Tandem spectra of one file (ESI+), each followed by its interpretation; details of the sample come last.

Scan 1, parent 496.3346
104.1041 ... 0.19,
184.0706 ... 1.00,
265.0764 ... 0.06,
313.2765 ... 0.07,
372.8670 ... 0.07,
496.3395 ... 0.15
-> The ion is C24H51NO7P+. tR 401 s.

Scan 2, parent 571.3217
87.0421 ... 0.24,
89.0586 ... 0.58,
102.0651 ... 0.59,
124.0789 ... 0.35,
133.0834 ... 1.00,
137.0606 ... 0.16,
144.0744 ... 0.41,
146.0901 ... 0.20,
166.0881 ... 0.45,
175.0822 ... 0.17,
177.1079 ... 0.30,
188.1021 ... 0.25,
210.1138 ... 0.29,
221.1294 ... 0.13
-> Ion formula probably C32H44N4NaO4+. Another ion of the same compound would help confirm this. (p = 0.63). tR 289 s.
Peak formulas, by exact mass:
- 210.1138 = C11H16NO3+
- 166.0881 = C9H12NO2+
- 144.0744 = C3H11N3NaO2+
- 137.0606 = C8H9O2+
- 102.0651 = C3H8N3O+

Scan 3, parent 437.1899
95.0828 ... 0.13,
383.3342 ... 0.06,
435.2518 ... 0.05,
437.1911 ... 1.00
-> Ion formula probably C24H30NaO6+. This scan alone may not settle the call. (p = 0.82). tR 365 s.

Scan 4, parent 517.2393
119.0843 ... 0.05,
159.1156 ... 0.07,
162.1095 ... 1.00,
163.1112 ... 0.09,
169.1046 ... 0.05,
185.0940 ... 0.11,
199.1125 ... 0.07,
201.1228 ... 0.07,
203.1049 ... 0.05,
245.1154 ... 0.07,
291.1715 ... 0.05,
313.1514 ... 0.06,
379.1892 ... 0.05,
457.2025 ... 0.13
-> Ion formula probably C28H37O9+. This scan alone may not settle the call. Much of the strong signal is not assigned to this ion. tR 311 s.

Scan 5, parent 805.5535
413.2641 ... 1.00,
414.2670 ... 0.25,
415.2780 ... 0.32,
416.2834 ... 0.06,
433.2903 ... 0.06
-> Ion C48H78NaO8+, likely [M+Na]+ of C48H78O8; structure open. Another ion of the same compound would help confirm this. (p = 0.74). tR 380 s.
Peak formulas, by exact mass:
- 415.2780 = C24H40NaO4+

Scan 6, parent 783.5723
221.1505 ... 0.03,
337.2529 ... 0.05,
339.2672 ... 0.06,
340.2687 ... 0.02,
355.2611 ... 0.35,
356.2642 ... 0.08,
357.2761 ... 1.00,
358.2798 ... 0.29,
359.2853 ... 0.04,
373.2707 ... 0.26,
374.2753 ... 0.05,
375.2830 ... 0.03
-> Tentatively CC(CCC(=O)O)C1CCC2C3C(O)CC4CC(OC(=O)CCC(C)C5CCC6C7C(O)CC8CC(O)CCC8(C)C7CC(O)C56C)CCC4(C)C3CCC12C or a related isomer (C48H78O8, [M+H]+). (p = 0.52). tR 380 s.
Peak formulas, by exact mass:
- 373.2707 = C24H37O3+
- 357.2761 = C24H37O2+
- 355.2611 = C24H35O2+
- 339.2672 = C24H35O+
- 337.2529 = C24H33O+
Chance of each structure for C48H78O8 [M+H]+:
- CC(CCC(=O)O)C1CCC2C3C(O)CC4CC(OC(=O)CCC(C)C5CCC6C7C(O)CC8CC(O)CCC8(C)C7CC(O)C56C)CCC4(C)C3CCC12C: 38%
- CC(CCC(=O)OC1CCC2(C)C(C1)CC(O)C1C2CC(O)C2(C)C(C(C)CCC(=O)O)CCC12)C1CCC2C3CCC4CC(O)CCC4(C)C3CC(O)C12C: 10%
- CC(CCC(=O)OC1CCC2(C)C(C1)CC(O)C1C2CC(O)C2(C)C(C(C)CCC(=O)O)CCC12)C1CCC2C3C(O)CC4CC(O)CCC4(C)C3CCC12C: 7%
- something else: 45%

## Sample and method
Species: Homo sapiens
Acquired on: maXis
Material: feces
Clinical group: Crohn's disease
Title: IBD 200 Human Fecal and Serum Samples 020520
Tags: human, fecal, IBD
